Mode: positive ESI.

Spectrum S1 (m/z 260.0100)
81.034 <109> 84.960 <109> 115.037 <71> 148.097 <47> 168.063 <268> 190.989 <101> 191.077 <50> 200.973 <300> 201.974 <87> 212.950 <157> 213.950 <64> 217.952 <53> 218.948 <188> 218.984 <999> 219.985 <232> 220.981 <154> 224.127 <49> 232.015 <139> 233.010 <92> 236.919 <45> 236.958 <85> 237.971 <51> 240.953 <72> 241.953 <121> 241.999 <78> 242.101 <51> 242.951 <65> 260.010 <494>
Tentative composition C8H8Cl2N5O+. (p = 0.53). RT = 0.2 min.
Assigned peaks: 81.034 C5H5O+; 84.960 CH3Cl2+; 190.989 C5H5Cl2N4+ loss of C3H3NO; 200.973 C6H3Cl2N4+ loss of C2H5NO; 218.984 C6H5Cl2N4O+ loss of C2H3N; 232.015 C7H8Cl2N5+ loss of CO; 241.999 C8H6Cl2N5+ loss of H2O; 260.010 precursor

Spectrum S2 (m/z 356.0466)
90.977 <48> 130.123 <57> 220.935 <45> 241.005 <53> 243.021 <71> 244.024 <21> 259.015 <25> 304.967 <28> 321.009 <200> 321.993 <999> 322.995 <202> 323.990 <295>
chlorthalidone, NS(=O)(=O)c1cc(C2(O)NC(=O)c3ccccc32)ccc1Cl; C14H11ClN2O4S, [M+NH4]+. No standard was run. Much of the strong signal is not assigned to this ion. RT = 3.0 min

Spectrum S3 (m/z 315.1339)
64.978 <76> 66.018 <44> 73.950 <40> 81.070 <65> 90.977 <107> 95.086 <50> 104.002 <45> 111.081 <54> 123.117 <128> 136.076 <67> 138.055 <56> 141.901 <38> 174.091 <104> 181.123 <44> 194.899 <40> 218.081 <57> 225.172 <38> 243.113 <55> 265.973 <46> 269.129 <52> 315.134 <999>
C17H19N2O4+; most likely C17H18N2O4 as [M+H]+. No structure assigned. (p = 0.71). RT = 4.0 min.
Assigned peaks: 81.070 C6H9+; 95.086 C7H11+; 111.081 C7H11O+; 123.117 C9H15+; 136.076 C8H10NO+; 138.055 C7H8NO2+; 174.091 C11H12NO+; 218.081 C12H12NO3+ loss of C5H7NO; 243.113 C14H15N2O2+ loss of C3H4O2; 269.129 C16H17N2O2+ loss of CH2O2; 315.134 precursor

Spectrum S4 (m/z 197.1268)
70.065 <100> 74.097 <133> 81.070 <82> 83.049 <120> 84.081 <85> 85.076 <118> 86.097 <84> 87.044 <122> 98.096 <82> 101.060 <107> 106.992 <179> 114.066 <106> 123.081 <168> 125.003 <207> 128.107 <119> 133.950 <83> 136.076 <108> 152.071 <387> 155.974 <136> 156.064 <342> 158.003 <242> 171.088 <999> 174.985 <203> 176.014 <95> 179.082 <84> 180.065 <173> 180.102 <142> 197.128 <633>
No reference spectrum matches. Formula: undetermined. Low-mass fragments fit 152.071 C8H10NO2+, 136.076 C8H10NO+, 128.107 C7H14NO+, 123.081 C8H11O+, 101.060 C5H9O2+, 98.096 C6H12N+, 87.044 C4H7O2+, 86.097 C5H12N+, 85.076 C4H9N2+, 84.081 C5H10N+, 83.049 C5H7O+, 81.070 C6H9+, 74.097 C4H12N+, 70.065 C4H8N+. RT = 0.3 min

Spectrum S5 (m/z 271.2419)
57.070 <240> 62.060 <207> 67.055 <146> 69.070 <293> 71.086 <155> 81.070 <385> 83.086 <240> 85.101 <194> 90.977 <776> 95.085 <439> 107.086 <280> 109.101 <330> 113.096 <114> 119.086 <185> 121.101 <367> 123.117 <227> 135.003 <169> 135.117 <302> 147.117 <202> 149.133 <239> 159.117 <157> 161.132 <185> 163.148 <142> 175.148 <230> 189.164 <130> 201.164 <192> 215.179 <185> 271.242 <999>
The ion is C20H31+. (p = 1.00). RT = 5.5 min.
Assigned peaks: 57.070 C4H9+; 67.055 C5H7+; 69.070 C5H9+; 71.086 C5H11+; 81.070 C6H9+; 83.086 C6H11+; 85.101 C6H13+; 95.085 C7H11+; 107.086 C8H11+; 109.101 C8H13+; 119.086 C9H11+; 121.101 C9H13+; 123.117 C9H15+; 135.117 C10H15+; 147.117 C11H15+; 149.133 C11H17+; 159.117 C12H15+; 161.132 C12H17+; 163.148 C12H19+; 175.148 C13H19+ loss of C7H12; 189.164 C14H21+ loss of C6H10; 201.164 C15H21+ loss of C5H10; 215.179 C16H23+ loss of C4H8; 271.242 precursor

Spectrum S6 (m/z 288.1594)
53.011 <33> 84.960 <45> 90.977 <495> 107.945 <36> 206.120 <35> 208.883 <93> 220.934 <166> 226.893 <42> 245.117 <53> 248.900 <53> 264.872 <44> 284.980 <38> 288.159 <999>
Tentative composition C17H22NO3+. RT = 1.7 min

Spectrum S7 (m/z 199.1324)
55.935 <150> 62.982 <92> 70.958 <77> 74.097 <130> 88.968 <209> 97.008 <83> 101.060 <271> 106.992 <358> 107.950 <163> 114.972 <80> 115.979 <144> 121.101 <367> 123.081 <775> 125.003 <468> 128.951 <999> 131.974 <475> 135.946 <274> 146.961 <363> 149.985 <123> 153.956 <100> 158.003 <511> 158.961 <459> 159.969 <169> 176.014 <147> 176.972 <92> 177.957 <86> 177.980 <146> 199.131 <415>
Tentative composition C11H19O3+. Much of the strong signal is not assigned to this ion. RT = 2.4 min

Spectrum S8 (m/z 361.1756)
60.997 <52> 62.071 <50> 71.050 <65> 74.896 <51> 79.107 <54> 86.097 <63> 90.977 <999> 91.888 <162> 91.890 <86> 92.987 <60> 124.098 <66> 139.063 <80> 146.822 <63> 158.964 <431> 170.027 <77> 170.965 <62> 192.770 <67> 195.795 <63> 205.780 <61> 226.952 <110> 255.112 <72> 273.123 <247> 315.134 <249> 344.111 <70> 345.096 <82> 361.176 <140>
Tentative composition C19H25N2O5+. Another ion of the same compound would help confirm this. Much of the strong signal is not assigned to this ion. RT = 2.8 min

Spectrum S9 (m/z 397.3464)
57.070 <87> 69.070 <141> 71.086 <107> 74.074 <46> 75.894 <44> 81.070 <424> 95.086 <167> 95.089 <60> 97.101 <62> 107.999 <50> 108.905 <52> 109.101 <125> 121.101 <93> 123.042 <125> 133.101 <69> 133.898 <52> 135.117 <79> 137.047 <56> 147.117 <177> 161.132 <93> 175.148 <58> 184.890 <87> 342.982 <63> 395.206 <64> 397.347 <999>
Tentative composition C28H45O+. Class: Steroids and steroid derivatives. (p = 0.77). RT = 7.3 min.
Assigned peaks: 57.070 C4H9+; 69.070 C5H9+; 71.086 C5H11+; 81.070 C6H9+; 95.086 C7H11+; 97.101 C7H13+; 109.101 C8H13+; 121.101 C9H13+; 133.101 C10H13+; 135.117 C10H15+; 147.117 C11H15+; 161.132 C12H17+; 175.148 C13H19+; 397.347 precursor

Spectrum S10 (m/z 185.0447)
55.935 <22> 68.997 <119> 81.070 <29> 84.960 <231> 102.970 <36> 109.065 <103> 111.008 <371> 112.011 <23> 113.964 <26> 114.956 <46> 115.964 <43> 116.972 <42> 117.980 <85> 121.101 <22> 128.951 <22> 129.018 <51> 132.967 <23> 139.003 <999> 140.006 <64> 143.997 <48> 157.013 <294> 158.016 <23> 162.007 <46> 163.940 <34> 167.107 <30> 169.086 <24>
Tentative composition C8H9O5+. (p = 0.53). RT = 2.7 min.
Possible structures for C8H8O5 [M+H]+ (probability): 4% ethyl 4,6-dioxopyran-2-carboxylate, CCOC(=O)C1=CC(=O)CC(=O)O1; 4% ethyl (2E)-2-(4-hydroxy-5-oxofuran-2-ylidene)acetate, CCOC(=O)C=C1C=C(O)C(=O)O1; 3% ethyl 2-(2,5-dioxofuran-3-yl)acetate, CCOC(=O)CC1=CC(=O)OC1=O; 89% none of these
Assigned peaks: 68.997 C3HO2+; 111.008 C5H3O3+ loss of C3H6O2; 129.018 C5H5O4+ loss of C3H4O; 157.013 C6H5O5+ loss of C2H4

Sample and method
Organism or sample type: Homo sapiens
Acquired on: Q Exactive
Preparation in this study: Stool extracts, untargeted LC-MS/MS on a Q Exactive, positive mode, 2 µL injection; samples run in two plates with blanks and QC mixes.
Method: positive mode, Q Exactive
Material: stool
Clinical group: schizophrenia
Dataset: Schizophrenia and aging study
MassIVE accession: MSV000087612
